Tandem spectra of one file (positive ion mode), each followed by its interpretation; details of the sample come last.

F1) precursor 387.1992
strong (>30%): 97.0658 [C6H9O+] 109.0650 [C7H9O+] 111.0819 123.0806 181.0841 [C8H14NaO3+] 183.0631 [C7H12NaO4+] 255.1198 387.1990 [C17H32NaO8+ (precursor)]
medium (5-30%): 95.0855 [C7H11+] 99.0438 [C5H7O2+] 107.0855 [C8H11+] 109.1009 [C8H13+] 110.0691 113.0607 [C6H9O2+] 119.0871 121.1008 123.0422 125.0971 [C8H13O+] 135.1175 [C10H15+] 137.0577 137.0968 [C9H13O+] 139.0758 [C8H11O2+] 153.0915 [C9H13O2+] 169.0856 [C9H13O3+] 179.1065 [C11H15O2+] 195.1009 197.0789 385.3454
Call: Likely formula C17H32O8 ([M+Na]+, ion C17H32NaO8+). This scan alone may not settle the call. Estimated probability 0.73. Eluted at 10.8 min.

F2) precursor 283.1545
strong (>30%): 95.0863 [C7H11+ (loss of C8H12O5)] 123.0807 137.0960 [C9H13O+ (loss of C6H10O4)]
medium (5-30%): 81.0696 [C6H9+] 85.0291 [C4H5O2+ (loss of C11H18O3)] 93.0709 [C7H9+ (loss of C8H14O5)] 97.0648 [C6H9O+ (loss of C9H14O4)] 99.0794 101.0601 [C5H9O2+ (loss of C10H14O3)] 105.0702 [C8H9+ (loss of C7H14O5)] 107.0855 [C8H11+ (loss of C7H12O5)] 109.0653 [C7H9O+ (loss of C8H14O4)] 109.1018 [C8H13+ (loss of C7H10O5)] 111.0442 [C6H7O2+ (loss of C9H16O3)] 119.0849 123.1147 125.0599 [C7H9O2+ (loss of C8H14O3)] 133.1017 [C10H13+ (loss of C5H10O5)] 135.1168 [C10H15+ (loss of C5H8O5)] 147.1172 [C11H15+ (loss of C4H8O5)] 149.0975 [C10H13O+ (loss of C5H10O4)] 159.1176 [C12H15+ (loss of C3H8O5)] 161.0970 [C11H13O+ (loss of C4H10O4)] 161.1320 163.1127 [C11H15O+ (loss of C4H8O4)] 165.0901 177.1272 [C12H17O+ (loss of C3H6O4)] 179.1065 [C11H15O2+ (loss of C4H8O3)]
Call: [M+H]+ of C15H22O5, probably artemisinin, CC1CCC2C(C)C(=O)OC3OC4(C)CCC1C32OO4. Estimated probability 0.71. Eluted at 10.8 min.
Candidates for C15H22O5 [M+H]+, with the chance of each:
- 71% artemisinin, CC1CCC2C(C)C(=O)OC3OC4(C)CCC1C32OO4
- 5% CC1CCC2CC(=O)OC3(C)OC4(C)CCC1C23OO4
- 4% CC1CCC23OOC(C)(O2)C2OC3(C1)C(C)C(=O)C2C
- 3% CC1COC2OC3(C)CCC4C(C)C(=O)CC1C24OO3
- 17% none of these

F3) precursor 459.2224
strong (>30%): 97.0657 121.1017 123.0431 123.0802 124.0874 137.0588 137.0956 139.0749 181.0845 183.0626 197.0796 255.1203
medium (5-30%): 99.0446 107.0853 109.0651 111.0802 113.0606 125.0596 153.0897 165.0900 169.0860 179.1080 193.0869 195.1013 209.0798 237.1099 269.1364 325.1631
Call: Small ions: 124.0874 C6H10N3+, 113.0606 C6H9O2+, 109.0651 C7H9O+, 107.0853 C8H11+, 99.0446 C5H7O2+, 97.0657 C6H9O+. Formula: undetermined. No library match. Eluted at 10.8 min.

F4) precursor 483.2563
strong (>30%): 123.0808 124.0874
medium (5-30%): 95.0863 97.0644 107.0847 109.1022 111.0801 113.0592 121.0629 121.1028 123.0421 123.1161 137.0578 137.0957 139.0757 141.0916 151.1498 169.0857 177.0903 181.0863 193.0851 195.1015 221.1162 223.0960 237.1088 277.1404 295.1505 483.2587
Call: Small ions: 141.0916 C8H13O2+, 124.0874 C6H10N3+, 109.1022 C8H13+, 95.0863 C7H11+. Formula: undetermined. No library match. Eluted at 10.8 min.

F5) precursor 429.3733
strong (>30%): 165.0914 [C10H13O2+]
medium (5-30%): 137.0962 [C9H13O+] 149.0966 [C10H13O+] 163.1122 [C11H15O+] 164.0836 [C10H12O2+•] 166.0948 177.0915 [C11H13O2+] 191.1071 [C12H15O2+] 205.1228 [C13H17O2+] 429.3729 [C29H49O2+ (precursor)]
weak (<5%): 135.0809 136.0884 175.1119 187.1123 219.1384 [C14H19O2+] 233.1546
Call: Likely formula C29H48O2 ([M+H]+, ion C29H49O2+). Class: Prenol lipids. Estimated probability 0.74. Eluted at 10.9 min.
Candidates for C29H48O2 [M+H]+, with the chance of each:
- 30% C=C(C)CCCC(C)CCCC(C)CCCC1(C)CCc2c(C)c(O)c(C)c(C)c2O1
- 3% C=C(C)C(CCC(C)CCCC(C)C)CCC1(C)CCc2c(C)c(O)c(C)c(C)c2O1
- 67% none of these

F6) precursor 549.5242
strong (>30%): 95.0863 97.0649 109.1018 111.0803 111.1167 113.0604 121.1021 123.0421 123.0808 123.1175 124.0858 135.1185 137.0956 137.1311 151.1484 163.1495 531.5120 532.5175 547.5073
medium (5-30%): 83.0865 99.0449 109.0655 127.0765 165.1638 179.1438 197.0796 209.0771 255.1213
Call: Small ions: 165.1638 C12H21+, 151.1484 C11H19+, 123.1175 C9H15+, 113.0604 C6H9O2+, 111.1167 C8H15+, 109.1018 C8H13+, 109.0655 C7H9O+, 99.0449 C5H7O2+, 97.0649 C6H9O+, 95.0863 C7H11+. Formula: undetermined. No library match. Eluted at 10.9 min.

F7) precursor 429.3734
strong (>30%): 165.0914 [C10H13O2+]
medium (5-30%): 149.0965 [C10H13O+] 163.1120 [C11H15O+] 164.0835 [C10H12O2+•] 166.0950 177.0916 [C11H13O2+] 191.1071 [C12H15O2+] 205.1226 [C13H17O2+] 429.3730 [C29H49O2+ (precursor)]
weak (<5%): 135.0812 136.0885 137.0963 [C9H13O+] 175.1120 187.1121 219.1386 [C14H19O2+]
Call: Likely formula C29H48O2 ([M+H]+, ion C29H49O2+). Class: Prenol lipids. Estimated probability 0.74. Eluted at 10.9 min.
Candidates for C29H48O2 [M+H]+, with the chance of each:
- 30% C=C(C)CCCC(C)CCCC(C)CCCC1(C)CCc2c(C)c(O)c(C)c(C)c2O1
- 3% C=C(C)C(CCC(C)CCCC(C)C)CCC1(C)CCc2c(C)c(O)c(C)c(C)c2O1
- 67% none of these

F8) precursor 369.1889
strong (>30%): 109.1026 121.1029 123.0811 124.0863 137.0968 [C9H13O+]
medium (5-30%): 93.0713 95.0867 [C7H11+] 97.0652 [C6H9O+] 109.0667 119.0866 [C9H11+] 123.0407 123.1161 125.0951 [C6H14NaO+] 135.1167 [C10H15+] 137.0570 139.0751 [C8H11O2+] 149.1347 151.1483 [C11H19+] 159.1171 [C12H15+] 163.1128 [C11H15O+] 177.0912 [C11H13O2+ (loss of C6H17NaO5)] 179.0686 [C8H12NaO3+ (loss of C9H18O4)] 179.1055 [C9H16NaO2+ (loss of C8H14O5)] 181.0853 183.0636 [C7H12NaO4+ (loss of C10H18O3)] 209.0770 237.1082 255.1211
Call: Ion formula probably C17H30NaO7+. This ion alone may not settle the call. Estimated probability 0.77. Eluted at 11.0 min.

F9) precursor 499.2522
strong (>30%): 123.0421 123.0809 124.0874 137.0961 [C9H13O+] 179.1052 [C9H16NaO2+] 181.0846 [C8H14NaO3+] 195.1013 255.1208
medium (5-30%): 97.0665 99.0439 [C5H7O2+] 109.1009 [C8H13+] 113.0601 [C6H9O2+] 121.1029 123.1160 125.0602 [C7H9O2+] 137.0577 139.0748 177.0886 [C9H14NaO2+] 179.0695 193.0859 [C11H13O3+] 197.0773 207.0994 [C10H16NaO3+] 209.0777 221.1168 223.0931 235.1326 237.1089 497.2743
Call: Ion formula probably C23H40NaO10+. Estimated probability 0.56. Eluted at 11.0 min.

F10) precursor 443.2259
strong (>30%): 123.0804 124.0876
medium (5-30%): 97.0648 [C6H9O+] 99.0449 [C5H7O2+] 101.0598 [C5H9O2+] 109.0656 [C7H9O+] 109.1015 [C8H13+] 113.0599 [C6H9O2+] 119.0860 [C9H11+] 121.1019 123.0419 123.1171 [C9H15+] 135.1165 [C10H15+] 137.0577 137.0955 139.0743 [C6H12NaO2+] 153.0929 165.0911 [C10H13O2+] 169.0861 [C9H13O3+] 177.0899 [C9H14NaO2+] 179.1051 [C9H16NaO2+] 181.0841 [C8H14NaO3+] 183.0630 [C7H12NaO4+] 195.0994 197.0804 209.0787 255.1198 443.2233 [C20H36NaO9+ (precursor)]
Call: Ion formula probably C20H36NaO9+. This scan alone may not settle the call. Estimated probability 0.69. Eluted at 11.0 min.

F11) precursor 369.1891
strong (>30%): 109.1030 121.1004 123.0421 123.0807 124.0868 369.1867 [C17H30NaO7+ (precursor)]
medium (5-30%): 81.0706 [C6H9+] 97.0656 [C6H9O+] 107.0863 [C8H11+] 109.0652 [C7H9O+] 111.0819 113.0613 119.0872 123.1179 [C9H15+] 133.1005 137.0593 137.0960 [C9H13O+] 139.0759 [C8H11O2+] 147.1180 [C11H15+] 149.0970 [C10H13O+] 165.0888 [C8H14NaO2+] 179.1069 [C11H15O2+ (loss of C6H15NaO5)] 181.0835 [C8H14NaO3+ (loss of C9H16O4)] 183.0639 [C7H12NaO4+ (loss of C10H18O3)] 209.0798 223.0950 [C10H16NaO4+ (loss of C7H14O3)] 237.1133 255.1190
Call: Ion formula probably C17H30NaO7+. This ion alone may not settle the call. Estimated probability 0.73. Eluted at 11.2 min.

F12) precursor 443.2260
strong (>30%): 99.0448 [C5H7O2+] 123.0428 123.0809 124.0870 137.0967 [C9H13O+] 179.1053 [C9H16NaO2+] 181.0840 [C8H14NaO3+] 197.0812
medium (5-30%): 97.0652 [C6H9O+] 107.0855 [C8H11+] 109.0663 109.1014 [C8H13+] 111.0807 [C7H11O+] 113.0622 119.0853 [C9H11+] 121.1021 123.1177 [C9H15+] 137.0562 139.0757 [C8H11O2+] 165.0915 [C10H13O2+] 169.0860 [C9H13O3+] 183.0641 [C7H12NaO4+] 209.0800 235.1326 237.1108 251.1257 [C12H20NaO4+ (loss of C8H16O5)] 253.1043 255.1198
Call: Ion formula probably C20H36NaO9+. This scan alone may not settle the call. Estimated probability 0.68. Eluted at 11.2 min.

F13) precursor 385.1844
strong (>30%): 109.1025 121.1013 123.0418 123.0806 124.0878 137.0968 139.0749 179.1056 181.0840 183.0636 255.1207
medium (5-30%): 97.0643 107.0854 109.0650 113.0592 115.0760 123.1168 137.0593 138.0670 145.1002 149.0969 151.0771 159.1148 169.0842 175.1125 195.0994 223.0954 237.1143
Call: Small ions: 149.0969 C10H13O+, 138.0670 C6H8N3O+, 137.0968 C9H13O+, 123.1168 C9H15+, 115.0760 C6H11O2+, 109.0650 C7H9O+, 107.0854 C8H11+. Formula: undetermined. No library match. Eluted at 11.2 min.

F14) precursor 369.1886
strong (>30%): 109.1017 [C8H13+] 121.1016 123.0432 123.0811 124.0863 137.0981
medium (5-30%): 81.0702 [C6H9+] 95.0857 [C7H11+] 97.0665 99.0443 [C5H7O2+] 105.0702 [C8H9+] 107.0861 [C8H11+] 109.0665 113.0595 [C6H9O2+] 123.1177 [C9H15+] 125.0941 [C6H14NaO+] 133.0993 135.0807 [C9H11O+] 139.0767 [C8H11O2+] 153.0902 159.1176 [C12H15+] 181.0842 [C8H14NaO3+ (loss of C9H16O4)] 183.0620 193.0844 [C9H14NaO3+ (loss of C8H16O4)] 195.0985 209.0786 237.1096 369.1872 [C17H30NaO7+ (precursor)]
Call: Ion formula probably C17H30NaO7+. This ion alone may not settle the call. Estimated probability 0.80. Eluted at 11.2 min.

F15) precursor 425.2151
strong (>30%): 123.0803 124.0875
medium (5-30%): 95.0851 [C7H11+] 97.0647 [C6H9O+] 101.0600 [C5H9O2+] 107.0875 109.1015 [C8H13+] 113.0592 [C6H9O2+] 121.1023 123.0424 123.1166 [C9H15+] 133.1012 [C10H13+] 135.1168 [C10H15+] 137.0964 [C9H13O+] 139.0747 139.1118 [C9H15O+] 149.1325 [C11H17+] 165.0910 [C10H13O2+] 175.1119 [C12H15O+] 179.0687 [C8H12NaO3+] 179.1069 [C11H15O2+] 181.0852 [C8H14NaO3+] 191.1051 [C10H16NaO2+] 193.0840 [C9H14NaO3+] 221.1132 223.0932 237.1092 295.1534 [C14H24NaO5+ (loss of C6H10O3)]
Call: Likely formula C20H34O8 ([M+Na]+, ion C20H34NaO8+). This scan alone may not settle the call. Estimated probability 0.82. Eluted at 11.3 min.

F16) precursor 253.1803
strong (>30%): 109.1020 [C8H13+ (loss of C7H12O3)] 123.0805 137.0966 [C9H13O+ (loss of C6H12O2)]
medium (5-30%): 79.0564 93.0721 95.0858 [C7H11+ (loss of C8H14O3)] 97.0665 99.0431 107.0863 [C8H11+ (loss of C7H14O3)] 109.0655 [C7H9O+ (loss of C8H16O2)] 111.0452 [C6H7O2+ (loss of C9H18O)] 111.0815 [C7H11O+ (loss of C8H14O2)] 119.0844 121.0997 122.0737 125.0989 135.0805 [C9H11O+ (loss of C6H14O2)] 135.1178 [C10H15+ (loss of C5H10O3)] 139.0749 [C8H11O2+ (loss of C7H14O)] 139.1121 [C9H15O+ (loss of C6H10O2)] 145.0995 147.1146 149.0966 [C10H13O+ (loss of C5H12O2)] 151.0761 [C9H11O2+ (loss of C6H14O)] 153.0932 158.0788 177.1288 [C12H17O+ (loss of C3H8O2)] 179.1041
Call: Likely formula C15H24O3 ([M+H]+, ion C15H25O3+). Estimated probability 0.87. Eluted at 11.3 min.

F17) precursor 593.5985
strong (>30%): 310.3111 [C20H40NO+] 327.3382 [C20H43N2O+]
medium (5-30%): 95.0870 99.0455 121.1010 124.0879 309.3250 311.3148 328.3397
weak (<5%): 97.0650 109.1006 [C8H13+] 111.0812 111.1177 113.0610 123.0389 123.0803 137.0972 138.0982 157.0853 169.0872 181.1211 255.1225 267.1264 282.2823 291.1584 325.1659 355.3697 591.3705
Call: Tentatively CCCCCCCCCCCCCCCCCC(=O)NCCNC(=O)CCCCCCCCCCCCCCCCC or a related isomer (C38H76N2O2, [M+H]+). Estimated probability 0.66. Eluted at 11.4 min.
Candidates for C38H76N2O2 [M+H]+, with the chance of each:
- 66% CCCCCCCCCCCCCCCCCC(=O)NCCNC(=O)CCCCCCCCCCCCCCCCC
- 3% N-(2-aminoethyl)-N-octadecanoyloctadecanamide, CCCCCCCCCCCCCCCCCC(=O)N(CCN)C(=O)CCCCCCCCCCCCCCCCC
- 3% CC(C)CCCCCCCCCCCCCCC(=O)NCCNC(=O)CCCCCCCCCCCCCCC(C)C
- 28% none of these

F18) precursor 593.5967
strong (>30%): 310.3115 [C20H40NO+]
medium (5-30%): 109.1011 [C8H13+] 121.0997 123.0806 123.1169 [C9H15+] 124.0876 137.0971 [C9H13O+] 309.3255 311.3141 327.3364 328.3398 573.5533 574.5671 593.5956 [C38H77N2O2+ (precursor)]
weak (<5%): 95.0861 97.0653 [C6H9O+] 99.0438 111.0812 111.1194 135.1150 137.1315 151.1483 [C11H19+] 163.1506 181.0832 195.0997 255.1205 312.3159 329.1543
Call: Tentatively CCCCCCCCCCCCCCCCCC(=O)NCCNC(=O)CCCCCCCCCCCCCCCCC or a related isomer (C38H76N2O2, [M+H]+). This scan alone may not settle the call. Estimated probability 0.53. Eluted at 11.4 min.
Candidates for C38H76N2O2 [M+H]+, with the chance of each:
- 53% CCCCCCCCCCCCCCCCCC(=O)NCCNC(=O)CCCCCCCCCCCCCCCCC
- 6% CC(C)CCCCCCCCCCCCCCC(=O)NCCNC(=O)CCCCCCCCCCCCCCC(C)C
- 41% none of these

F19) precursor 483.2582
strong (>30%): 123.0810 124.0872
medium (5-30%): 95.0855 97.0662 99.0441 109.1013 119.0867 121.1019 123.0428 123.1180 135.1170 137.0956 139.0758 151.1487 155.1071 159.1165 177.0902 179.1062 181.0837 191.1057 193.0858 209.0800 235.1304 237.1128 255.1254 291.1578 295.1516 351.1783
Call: Small ions: 155.1071 C9H15O2+, 151.1487 C11H19+, 135.1170 C10H15+, 124.0872 C6H10N3+, 109.1013 C8H13+, 99.0441 C5H7O2+, 95.0855 C7H11+. Formula: undetermined. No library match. Eluted at 11.4 min.

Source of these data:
Organism listed for the study: Homo sapiens
Instrument: maXis
Preparation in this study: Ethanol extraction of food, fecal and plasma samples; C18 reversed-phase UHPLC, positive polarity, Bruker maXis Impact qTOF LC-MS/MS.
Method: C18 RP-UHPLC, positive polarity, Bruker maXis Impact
Extract: ethanol
Dataset: CIAO C18-LC-MS/MS Positive Polarity
